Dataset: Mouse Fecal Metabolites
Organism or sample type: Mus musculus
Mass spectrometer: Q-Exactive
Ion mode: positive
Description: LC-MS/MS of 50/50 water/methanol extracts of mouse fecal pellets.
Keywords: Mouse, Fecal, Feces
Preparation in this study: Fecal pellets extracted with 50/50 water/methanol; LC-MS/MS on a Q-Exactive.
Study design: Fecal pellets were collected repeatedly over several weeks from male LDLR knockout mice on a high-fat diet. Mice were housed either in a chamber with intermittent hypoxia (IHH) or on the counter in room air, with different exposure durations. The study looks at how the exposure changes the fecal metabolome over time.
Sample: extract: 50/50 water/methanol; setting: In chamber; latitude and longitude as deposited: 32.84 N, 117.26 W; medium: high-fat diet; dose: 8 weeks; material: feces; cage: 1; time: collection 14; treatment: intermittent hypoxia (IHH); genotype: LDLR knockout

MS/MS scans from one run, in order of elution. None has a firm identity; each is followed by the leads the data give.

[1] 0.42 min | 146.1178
56.0499,861 (C3H6N+ (C4H10O2 lost)); 61.0110,278; 84.0444,870 (C4H6NO+ (C3H10O lost)); 84.0808,265 (C5H10N+ (C2H6O2 lost)); 87.0263,89; 102.0549,542 (C4H8NO2+ (C3H8 lost)); 104.0528,999; 130.0500,217; 130.0864,90 (C6H12NO2+ (CH4 lost)); 133.0319,665
ID: Ion formula C7H16NO2+; adduct and structure open. (p = 0.99)

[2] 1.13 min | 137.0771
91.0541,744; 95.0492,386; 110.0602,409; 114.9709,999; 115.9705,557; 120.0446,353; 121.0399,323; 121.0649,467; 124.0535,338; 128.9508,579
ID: No confident match or formula.

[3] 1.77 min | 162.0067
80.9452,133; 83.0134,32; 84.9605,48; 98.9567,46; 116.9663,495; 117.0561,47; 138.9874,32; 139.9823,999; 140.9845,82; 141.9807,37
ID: Reads as inorganic or metal-containing ion. (p = 0.80)

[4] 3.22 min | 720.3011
86.0972,311 (C5H12N+); 148.0038,722; 283.1483,376; 295.1410,583; 307.1470,323; 325.1534,855; 350.1843,692; 352.2055,310; 428.1609,554; 472.1516,999
ID: Tentative composition C35H47N5NaO8S+. (p = 0.58)

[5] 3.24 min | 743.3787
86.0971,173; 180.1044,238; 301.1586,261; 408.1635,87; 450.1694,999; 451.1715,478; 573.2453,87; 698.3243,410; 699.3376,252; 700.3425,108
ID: Losses from the precursor: C2H7N to 698.3243. Low-mass fragments fit 86.0971 C5H12N+. Often a marker: 86.0971 (leucine or isoleucine immonium); isomers are possible.

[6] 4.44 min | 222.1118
58.0656,100 (C3H8N+); 119.0508,57; 149.0235,999 (C8H5O3+ (C4H11N lost)); 155.9748,188; 163.0412,70; 177.0573,250; 177.9592,132; 178.1255,75; 200.9727,174; 222.1126,173 (C12H16NO3+ precursor)
ID: Tentative composition C12H16NO3+. This spectrum alone may not be enough to confirm it. (p = 0.79)

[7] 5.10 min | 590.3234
86.0966,256 (C5H12N+); 93.0707,53 (C7H9+); 95.0866,56; 104.1070,999 (C5H14NO+); 146.9820,293 (C2H5NaO4P+); 180.1051,55; 301.1593,86 (C22H21O+); 343.1706,58; 531.2504,289 (C27H41NaO7P+ (C3H9N lost)); 532.2527,97
ID: A weak lead: LPC 22:6, C30H50NO7P, [M+Na]+. (p = 0.68)

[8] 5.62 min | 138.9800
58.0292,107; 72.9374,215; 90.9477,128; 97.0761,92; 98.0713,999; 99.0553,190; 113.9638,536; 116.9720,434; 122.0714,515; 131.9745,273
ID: Not annotated.
